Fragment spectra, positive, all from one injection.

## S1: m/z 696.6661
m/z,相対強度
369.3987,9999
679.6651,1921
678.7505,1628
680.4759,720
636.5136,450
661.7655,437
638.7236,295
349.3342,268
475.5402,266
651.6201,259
Ion C47H86NO2+, likely [M+NH4]+ of C47H82O2; structure open. It comes off at 74.3 min.

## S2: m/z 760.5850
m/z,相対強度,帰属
184.0166,9999,C7H7NO3P+
742.9911,809,
743.8173,370,
504.5908,250,
742.0713,224,
700.6454,173,
724.9329,111,
299.2986,111,
Likely the lipid PC 34:1 (C42H82NO8P, [M+H]+). A better scan would help confirm this. Estimated probability 0.71. It comes off at 74.3 min.

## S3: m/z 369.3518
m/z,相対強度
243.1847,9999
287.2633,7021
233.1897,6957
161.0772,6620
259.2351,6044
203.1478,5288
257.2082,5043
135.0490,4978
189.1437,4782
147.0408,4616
The ion is C27H45+. A better scan would help confirm this. Some main peaks are unassigned, so the spectrum may be mixed. It comes off at 74.4 min.

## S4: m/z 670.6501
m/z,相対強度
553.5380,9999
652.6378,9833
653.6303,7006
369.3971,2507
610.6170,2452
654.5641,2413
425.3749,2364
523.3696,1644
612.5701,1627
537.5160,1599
Best ion formula, uncertain: C45H84NO2+. It comes off at 74.4 min.

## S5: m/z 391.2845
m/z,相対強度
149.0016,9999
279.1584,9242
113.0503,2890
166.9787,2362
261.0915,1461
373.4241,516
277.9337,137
Ion C24H39O4+, likely [M+H]+ of C24H38O4; structure open. Some main peaks are unassigned, so the spectrum may be mixed. It comes off at 74.4 min.

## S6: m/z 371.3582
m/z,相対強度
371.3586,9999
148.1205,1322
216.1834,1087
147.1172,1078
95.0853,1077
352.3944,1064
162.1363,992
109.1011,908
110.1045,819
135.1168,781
Best ion formula, uncertain: C27H45+. What was isolated is the M+2 isotope of that ion. It comes off at 74.4 min.

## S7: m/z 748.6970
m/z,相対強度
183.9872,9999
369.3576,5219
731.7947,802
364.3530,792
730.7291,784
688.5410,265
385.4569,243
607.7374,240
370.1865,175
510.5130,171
Best ion formula, uncertain: C51H90NO2+. A better scan would help confirm this. Some main peaks are unassigned, so the spectrum may be mixed. It comes off at 74.5 min.

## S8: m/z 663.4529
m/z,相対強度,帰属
607.4276,9999,C39H60O3P+ (loss of C3H4O)
551.3923,1643,
645.7292,455,
644.8182,345,
608.3145,101,
Likely Tris(2,4-di-tert-butylphenyl)phosphate, CC(C)(C)c1ccc(OP(=O)(Oc2ccc(C(C)(C)C)cc2C(C)(C)C)Oc2ccc(C(C)(C)C)cc2C(C)(C)C)c(C(C)(C)C)c1 (C42H63O4P, [M+H]+). A better scan would help confirm this. Estimated probability 0.74. It comes off at 74.6 min.
Candidates for C42H63O4P [M+H]+, with the chance of each: Tris(2,4-di-tert-butylphenyl)phosphate, CC(C)(C)c1ccc(OP(=O)(Oc2ccc(C(C)(C)C)cc2C(C)(C)C)Oc2ccc(C(C)(C)C)cc2C(C)(C)C)c(C(C)(C)C)c1 (0.74) | tris(3,5-ditert-butylphenyl) phosphate, CC(C)(C)c1cc(OP(=O)(Oc2cc(C(C)(C)C)cc(C(C)(C)C)c2)Oc2cc(C(C)(C)C)cc(C(C)(C)C)c2)cc(C(C)(C)C)c1 (0.04) | other (0.22)

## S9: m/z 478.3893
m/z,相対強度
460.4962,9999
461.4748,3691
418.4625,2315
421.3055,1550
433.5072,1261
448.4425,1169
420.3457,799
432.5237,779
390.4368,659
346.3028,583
Best ion formula, uncertain: C29H52NO4+. A better scan would help confirm this. Some main peaks are unassigned, so the spectrum may be mixed. It comes off at 74.6 min.

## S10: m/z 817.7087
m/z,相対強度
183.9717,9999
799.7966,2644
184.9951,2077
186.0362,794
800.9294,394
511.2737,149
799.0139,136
Best ion formula, uncertain: C47H96N2O6P+. What was isolated is the M+2 isotope of that ion. It comes off at 74.7 min.

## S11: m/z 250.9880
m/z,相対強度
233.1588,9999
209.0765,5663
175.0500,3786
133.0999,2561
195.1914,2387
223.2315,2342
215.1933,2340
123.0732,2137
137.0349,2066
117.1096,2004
Reads as inorganic or metal-containing ion. A better scan would help confirm this. Estimated probability 0.78. It comes off at 74.7 min.

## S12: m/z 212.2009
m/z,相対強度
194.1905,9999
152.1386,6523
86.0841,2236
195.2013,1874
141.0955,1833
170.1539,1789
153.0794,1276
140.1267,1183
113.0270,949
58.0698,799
The ion is C13H26NO+. Some main peaks are unassigned, so the spectrum may be mixed. It comes off at 74.8 min.

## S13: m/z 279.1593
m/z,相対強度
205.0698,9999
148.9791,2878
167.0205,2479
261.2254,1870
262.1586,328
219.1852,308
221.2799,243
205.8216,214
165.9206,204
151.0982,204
The ion is C16H23O4+. A better scan would help confirm this. Some main peaks are unassigned, so the spectrum may be mixed. It comes off at 74.9 min.

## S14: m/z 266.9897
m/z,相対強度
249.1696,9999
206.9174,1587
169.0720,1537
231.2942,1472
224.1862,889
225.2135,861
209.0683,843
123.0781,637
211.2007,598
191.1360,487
Reads as inorganic or metal-containing ion. A better scan would help confirm this. Estimated probability 0.78. It comes off at 75.0 min.

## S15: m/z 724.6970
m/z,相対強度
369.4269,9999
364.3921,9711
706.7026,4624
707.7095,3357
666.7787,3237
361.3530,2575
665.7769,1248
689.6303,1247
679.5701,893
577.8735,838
Best ion formula, uncertain: C49H90NO2+. Some main peaks are unassigned, so the spectrum may be mixed. It comes off at 75.1 min.

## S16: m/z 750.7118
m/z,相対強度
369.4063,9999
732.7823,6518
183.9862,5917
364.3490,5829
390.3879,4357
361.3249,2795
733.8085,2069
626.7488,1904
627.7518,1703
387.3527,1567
Best ion formula, uncertain: C51H92NO2+. A better scan would help confirm this. Some main peaks are unassigned, so the spectrum may be mixed. It comes off at 75.2 min.

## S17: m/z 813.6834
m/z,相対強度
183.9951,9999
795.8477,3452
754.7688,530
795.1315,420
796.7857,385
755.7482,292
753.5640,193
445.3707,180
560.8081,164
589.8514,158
Best ion formula, uncertain: C47H94N2O6P+. A better scan would help confirm this. It comes off at 75.2 min.

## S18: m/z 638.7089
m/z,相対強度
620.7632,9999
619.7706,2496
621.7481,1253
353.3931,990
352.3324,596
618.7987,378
Reads as inorganic or metal-containing ion. Estimated probability 0.65. It comes off at 75.2 min.

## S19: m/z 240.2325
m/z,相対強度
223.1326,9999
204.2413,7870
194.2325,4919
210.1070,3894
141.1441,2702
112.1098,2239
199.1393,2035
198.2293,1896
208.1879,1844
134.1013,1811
Best ion formula, uncertain: C15H30NO+. A better scan would help confirm this. Some main peaks are unassigned, so the spectrum may be mixed. It comes off at 75.3 min.

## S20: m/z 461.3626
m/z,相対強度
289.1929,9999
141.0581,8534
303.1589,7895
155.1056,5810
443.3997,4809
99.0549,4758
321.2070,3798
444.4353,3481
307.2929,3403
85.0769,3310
Best ion formula, uncertain: C29H49O4+. Some main peaks are unassigned, so the spectrum may be mixed. It comes off at 75.3 min.

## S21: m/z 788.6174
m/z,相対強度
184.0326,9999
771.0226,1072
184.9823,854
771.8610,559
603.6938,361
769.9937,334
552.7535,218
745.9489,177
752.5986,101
Best ion formula, uncertain: C44H87NO8P+. It comes off at 75.4 min.

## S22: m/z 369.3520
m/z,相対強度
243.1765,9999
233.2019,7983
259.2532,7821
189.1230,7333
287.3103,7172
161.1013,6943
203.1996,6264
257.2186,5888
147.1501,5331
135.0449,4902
The ion is C27H45+. A better scan would help confirm this. Some main peaks are unassigned, so the spectrum may be mixed. It comes off at 75.5 min.

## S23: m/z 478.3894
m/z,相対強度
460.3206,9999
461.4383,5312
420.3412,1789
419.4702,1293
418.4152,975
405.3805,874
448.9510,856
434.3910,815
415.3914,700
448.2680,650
Best ion formula, uncertain: C29H52NO4+. Some main peaks are unassigned, so the spectrum may be mixed. It comes off at 75.6 min.

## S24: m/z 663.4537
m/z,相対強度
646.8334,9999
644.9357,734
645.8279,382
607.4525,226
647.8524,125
The ion is C42H64O4P+. A better scan would help confirm this. Some main peaks are unassigned, so the spectrum may be mixed. It comes off at 75.7 min.

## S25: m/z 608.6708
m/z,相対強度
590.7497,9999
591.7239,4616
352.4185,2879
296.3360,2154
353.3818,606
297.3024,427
Best ion formula, uncertain: C41H86NO+. A better scan would help confirm this. It comes off at 75.8 min.

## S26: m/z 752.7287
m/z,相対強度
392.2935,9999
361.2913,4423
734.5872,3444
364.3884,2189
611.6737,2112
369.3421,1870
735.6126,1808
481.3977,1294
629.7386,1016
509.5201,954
Best ion formula, uncertain: C51H94NO2+. It comes off at 75.9 min.

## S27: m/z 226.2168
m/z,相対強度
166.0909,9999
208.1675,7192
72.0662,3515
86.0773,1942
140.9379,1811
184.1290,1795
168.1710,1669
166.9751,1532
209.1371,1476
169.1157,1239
The ion is C14H28NO+. A better scan would help confirm this. Some main peaks are unassigned, so the spectrum may be mixed. It comes off at 76.0 min.

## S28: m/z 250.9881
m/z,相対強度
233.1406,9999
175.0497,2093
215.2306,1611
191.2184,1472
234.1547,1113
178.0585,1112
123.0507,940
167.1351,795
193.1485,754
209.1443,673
Reads as inorganic or metal-containing ion. A better scan would help confirm this. Estimated probability 0.78. It comes off at 76.0 min.

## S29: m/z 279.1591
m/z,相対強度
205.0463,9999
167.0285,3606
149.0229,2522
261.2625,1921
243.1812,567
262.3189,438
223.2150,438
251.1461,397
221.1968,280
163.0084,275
Best ion formula, uncertain: C16H23O4+. Some main peaks are unassigned, so the spectrum may be mixed. It comes off at 76.0 min.

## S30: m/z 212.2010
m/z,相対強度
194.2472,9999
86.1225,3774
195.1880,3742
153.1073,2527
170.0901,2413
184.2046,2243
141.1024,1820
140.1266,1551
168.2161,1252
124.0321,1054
Best ion formula, uncertain: C13H26NO+. A better scan would help confirm this. Some main peaks are unassigned, so the spectrum may be mixed. It comes off at 76.0 min.

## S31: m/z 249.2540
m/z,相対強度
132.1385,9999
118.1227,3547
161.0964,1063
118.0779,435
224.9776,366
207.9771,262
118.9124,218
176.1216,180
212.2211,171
Low-mass fragments fit 132.1385 C7H18NO+, 118.1227 C6H16NO+. It comes off at 76.0 min.

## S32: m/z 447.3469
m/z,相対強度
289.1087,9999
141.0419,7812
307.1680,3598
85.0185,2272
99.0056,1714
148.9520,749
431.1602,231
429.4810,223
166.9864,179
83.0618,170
Best ion formula, uncertain: C28H47O4+. A better scan would help confirm this. Some main peaks are unassigned, so the spectrum may be mixed. It comes off at 76.1 min.

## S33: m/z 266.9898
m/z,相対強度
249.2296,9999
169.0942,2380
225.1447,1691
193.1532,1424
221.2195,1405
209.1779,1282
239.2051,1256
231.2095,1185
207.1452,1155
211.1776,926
Reads as inorganic or metal-containing ion. A better scan would help confirm this. Estimated probability 0.78. It comes off at 76.2 min.

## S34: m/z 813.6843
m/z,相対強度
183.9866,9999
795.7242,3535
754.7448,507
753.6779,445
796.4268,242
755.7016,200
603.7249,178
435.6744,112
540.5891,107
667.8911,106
The ion is C47H94N2O6P+. A better scan would help confirm this. It comes off at 76.3 min.

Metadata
Organism or sample type: Homo sapiens
Instrument: LTQ Orbitrap Velos
Study design: Primary human lung fibroblasts were infected with recombinant MERS coronavirus (icMERS-CoV) or mock-infected, and cells were collected over a 0 to 48 h time course for lipidomics. The design compares infected with time-matched mock cells, with five replicates per condition.
Method: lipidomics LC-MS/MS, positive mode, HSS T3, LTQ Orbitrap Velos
Material: primary lung fibroblasts
Treatment: icMERS-CoV infection
Time: 24 h
Dataset: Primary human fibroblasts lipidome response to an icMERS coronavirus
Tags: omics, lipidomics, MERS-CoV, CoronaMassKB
